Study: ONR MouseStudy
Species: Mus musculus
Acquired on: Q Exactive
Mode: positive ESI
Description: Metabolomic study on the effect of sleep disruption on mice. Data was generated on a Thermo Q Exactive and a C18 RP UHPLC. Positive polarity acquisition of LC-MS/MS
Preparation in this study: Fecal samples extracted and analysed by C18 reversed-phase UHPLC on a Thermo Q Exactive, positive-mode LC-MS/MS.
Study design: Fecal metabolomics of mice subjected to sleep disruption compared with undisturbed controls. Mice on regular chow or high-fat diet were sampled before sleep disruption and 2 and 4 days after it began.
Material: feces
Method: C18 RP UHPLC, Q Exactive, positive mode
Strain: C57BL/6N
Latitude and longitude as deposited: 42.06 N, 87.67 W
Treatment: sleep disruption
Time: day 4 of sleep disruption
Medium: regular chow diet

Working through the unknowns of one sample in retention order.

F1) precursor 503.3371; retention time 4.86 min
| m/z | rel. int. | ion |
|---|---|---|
| 203.180 | 100 | C15H23+ |
| 457.332 | 22 | C29H45O4+ loss of CH2O2 |
| 439.321 | 18 | C29H43O3+ loss of CH2O2 + H2O |
| 173.133 | 17 | C13H17+ |
| 175.148 | 16 | C13H19+ |
| 189.164 | 16 | C14H21+ |
| 204.183 | 15 |  |
| 191.143 | 14 | C13H19O+ |
| 163.148 | 14 | C12H19+ |
| 411.326 | 13 | C28H43O2+ loss of C2H4O4 |
Annotation?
[M+H]+ of C30H46O6; best candidate, uncertain: Medicagenic acid, CC1(C)CCC2(C(=O)O)CCC3(C)C(=CCC4C5(C)CC(O)C(O)C(C)(C(=O)O)C5CCC43C)C2C1. Likely class: Prenol lipids. Estimated probability 0.50.
Possible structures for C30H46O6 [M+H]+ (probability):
- Medicagenic acid, CC1(C)CCC2(C(=O)O)CCC3(C)C(=CCC4C5(C)CC(O)C(O)C(C)(C(=O)O)C5CCC43C)C2C1 (50%)
- something else (50%)

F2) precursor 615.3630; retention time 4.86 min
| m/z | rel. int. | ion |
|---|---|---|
| 208.061 | 100 | C10H10NO4+ |
| 162.055 | 53 | C9H8NO2+ |
| 190.050 | 34 | C10H8NO3+ |
| 355.264 | 29 | C24H35O2+ |
| 146.060 | 13 | C9H8NO+ |
| 209.064 | 9 |  |
| 356.266 | 7 |  |
| 163.059 | 5 |  |
| 140.069 | 4 |  |
| 81.070 | 3 |  |
What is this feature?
Tentative composition C34H51N2O8+. Likely class: Steroids and steroid derivatives. Estimated probability 0.65.

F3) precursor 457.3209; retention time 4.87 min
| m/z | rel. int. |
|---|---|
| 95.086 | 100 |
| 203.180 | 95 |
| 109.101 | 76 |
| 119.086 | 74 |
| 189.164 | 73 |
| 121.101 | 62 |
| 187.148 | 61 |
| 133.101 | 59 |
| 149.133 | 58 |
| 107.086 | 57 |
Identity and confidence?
Fragments with one fitting formula: 149.133 C11H17+, 133.101 C10H13+, 121.101 C9H13+, 119.086 C9H11+, 109.101 C8H13+, 107.086 C8H11+, 95.086 C7H11+. Formula candidates: C31H41N2O+ 0.31. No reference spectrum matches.
